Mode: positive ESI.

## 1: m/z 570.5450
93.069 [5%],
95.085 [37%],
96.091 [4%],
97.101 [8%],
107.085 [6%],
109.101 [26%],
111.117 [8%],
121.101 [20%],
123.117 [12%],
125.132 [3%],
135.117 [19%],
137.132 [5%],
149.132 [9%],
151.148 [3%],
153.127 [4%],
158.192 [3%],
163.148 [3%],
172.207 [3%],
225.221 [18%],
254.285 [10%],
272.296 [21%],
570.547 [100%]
Small ions: 163.148 C12H19+, 153.127 C10H17O+, 151.148 C11H19+, 149.132 C11H17+, 137.132 C10H17+, 135.117 C10H15+, 125.132 C9H17+, 123.117 C9H15+, 121.101 C9H13+, 111.117 C8H15+, 109.101 C8H13+, 107.085 C8H11+, 97.101 C7H13+, 95.085 C7H11+, 93.069 C7H9+. Retention time: 19.7 min.

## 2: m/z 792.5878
184.060 [100%] "C8H10NO4+",
264.252 [4%],
506.372 [2%],
526.285 [9%],
552.341 [3%],
612.625 [10%],
630.613 [3%],
651.563 [7%],
731.506 [3%],
732.523 [39%],
733.525 [14%]
Best ion formula, uncertain: C46H83NO7P+. This scan alone may not settle the call. (p = 0.82). Retention time: 19.8 min.

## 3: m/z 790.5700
146.982 [18%] "C2H5NaO4P+",
184.073 [23%],
585.524 [15%] "C39H69O3+",
586.528 [6%],
607.506 [37%],
608.509 [14%],
731.498 [100%] "C41H73NaO7P+ (loss of C3H9N)",
732.501 [38%],
790.571 [18%] "C44H82NNaO7P+ (precursor)"
Ion C44H82NNaO7P+, likely [M+Na]+ of C44H82NO7P; structure open. Likely class: Glycerophospholipids. (p = 0.73). Retention time: 19.8 min.

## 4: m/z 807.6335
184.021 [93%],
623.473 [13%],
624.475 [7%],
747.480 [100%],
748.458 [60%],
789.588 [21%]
Best ion formula, uncertain: C47H88N2O6P+. This scan alone may not settle the call. Much of the strong signal is not assigned to this ion. Retention time: 19.8 min.

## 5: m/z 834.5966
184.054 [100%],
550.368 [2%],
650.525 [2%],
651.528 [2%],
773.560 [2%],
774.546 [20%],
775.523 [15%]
The ion is C48H85NO8P+. This scan alone may not settle the call. Much of the strong signal is not assigned to this ion. Retention time: 20.0 min.

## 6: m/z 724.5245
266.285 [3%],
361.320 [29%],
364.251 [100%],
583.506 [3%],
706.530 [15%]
Best ion formula, uncertain: C41H75NO7P+. Likely class: Glycerophospholipids. (p = 0.66). Retention time: 20.0 min.

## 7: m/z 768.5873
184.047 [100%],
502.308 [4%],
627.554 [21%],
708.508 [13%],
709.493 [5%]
Best ion formula, uncertain: C44H83NO7P+. Retention time: 20.1 min.

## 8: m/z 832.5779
146.981 [38%] "C2H5NaO4P+",
341.304 [8%] "C21H41O3+",
489.237 [4%] "C25H39NaO6P+",
627.533 [15%] "C41H71O4+",
649.516 [100%],
773.507 [17%] "C43H75NaO8P+ (loss of C3H9N)",
832.581 [4%] "C46H84NNaO8P+ (precursor)"
Tentatively the lipid PC 38:4 (C46H84NO8P, [M+Na]+). (p = 0.50). Retention time: 20.5 min.

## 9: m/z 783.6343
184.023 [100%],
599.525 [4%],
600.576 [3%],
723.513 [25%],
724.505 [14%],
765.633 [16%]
Best ion formula, uncertain: C45H88N2O6P+. This scan alone may not settle the call. Retention time: 20.7 min.

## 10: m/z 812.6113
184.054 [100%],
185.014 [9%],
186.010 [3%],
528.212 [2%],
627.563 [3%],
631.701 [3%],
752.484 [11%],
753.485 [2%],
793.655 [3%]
Best ion formula, uncertain: C44H88NNaO8P+. Retention time: 21.0 min.

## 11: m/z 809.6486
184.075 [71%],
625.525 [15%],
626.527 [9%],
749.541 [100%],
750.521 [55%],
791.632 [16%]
Best ion formula, uncertain: C47H90N2O6P+. This scan alone may not settle the call. Much of the strong signal is not assigned to this ion. Retention time: 21.0 min.

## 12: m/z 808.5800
146.981 [60%] "C2H5NaO4P+",
184.073 [13%],
465.236 [4%],
603.534 [31%] "C39H71O4+",
625.515 [100%],
749.507 [54%] "C41H75NaO8P+ (loss of C3H9N)",
808.581 [29%] "C44H84NNaO8P+ (precursor)"
Best ion formula, uncertain: C44H84NNaO8P+. (p = 0.64). Retention time: 21.0 min.

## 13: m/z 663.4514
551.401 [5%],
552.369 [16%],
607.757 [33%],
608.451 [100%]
The ion is C42H64O4P+. This scan alone may not settle the call. Much of the strong signal is not assigned to this ion. Retention time: 21.1 min.

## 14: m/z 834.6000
146.981 [40%] "C2H5NaO4P+",
184.073 [5%],
341.304 [2%],
491.252 [3%],
629.549 [22%] "C41H73O4+",
651.530 [100%],
775.523 [45%] "C43H77NaO8P+ (loss of C3H9N)",
834.596 [23%] "C46H86NNaO8P+ (precursor)"
Best ion formula, uncertain: C46H86NNaO8P+. Likely class: Glycerophospholipids. (p = 0.59). Retention time: 21.4 min.

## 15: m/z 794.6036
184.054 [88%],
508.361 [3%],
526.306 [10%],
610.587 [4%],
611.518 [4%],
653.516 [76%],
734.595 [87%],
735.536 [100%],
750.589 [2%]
Best ion formula, uncertain: C46H85NO7P+. This scan alone may not settle the call. Retention time: 21.5 min.

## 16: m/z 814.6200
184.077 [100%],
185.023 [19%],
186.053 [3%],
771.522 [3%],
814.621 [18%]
Best ion formula, uncertain: C46H87NO8P+. What was isolated is the M+2 isotope of that ion. Retention time: 21.5 min.

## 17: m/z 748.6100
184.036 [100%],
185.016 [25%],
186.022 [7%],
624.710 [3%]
Best ion formula, uncertain: C42H85NO7P+. What was isolated is the M+2 isotope of that ion. (p = 0.53). Retention time: 21.6 min.

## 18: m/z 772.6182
184.038 [100%] "C11H6NO2+",
185.037 [5%],
629.662 [4%],
630.661 [14%],
631.620 [33%]
Likely the lipid PC O-36:2 (C44H86NO7P, [M+H]+). This scan alone may not settle the call. (p = 0.75). Retention time: 21.6 min.

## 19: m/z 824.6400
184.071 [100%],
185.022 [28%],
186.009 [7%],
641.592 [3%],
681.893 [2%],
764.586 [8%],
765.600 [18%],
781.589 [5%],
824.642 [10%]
Best ion formula, uncertain: C48H89NO7P+. What was isolated is the M+2 isotope of that ion. Retention time: 21.6 min.

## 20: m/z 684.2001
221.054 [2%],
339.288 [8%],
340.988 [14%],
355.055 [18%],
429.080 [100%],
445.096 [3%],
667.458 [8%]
Likely siloxane background ion. This scan alone may not settle the call. (p = 0.93). Retention time: 21.8 min.

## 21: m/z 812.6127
184.058 [70%],
627.521 [4%],
628.561 [14%],
629.618 [4%],
687.575 [9%],
688.589 [6%],
751.707 [11%],
752.569 [100%] "C44H81O7P+•",
753.540 [34%] "C43H78O8P+ (loss of C3H9N)",
754.551 [3%]
Best ion formula, uncertain: C46H87NO8P+. This scan alone may not settle the call. (p = 0.70). Retention time: 21.8 min.

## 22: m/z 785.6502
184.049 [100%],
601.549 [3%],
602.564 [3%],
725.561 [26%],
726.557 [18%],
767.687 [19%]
Likely the lipid SM 40:2;O2 (C45H89N2O6P, [M+H]+). (p = 0.82). Retention time: 21.9 min.

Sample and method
Organism or sample type: Homo sapiens
Mass spectrometer: LTQ Velos ETD
This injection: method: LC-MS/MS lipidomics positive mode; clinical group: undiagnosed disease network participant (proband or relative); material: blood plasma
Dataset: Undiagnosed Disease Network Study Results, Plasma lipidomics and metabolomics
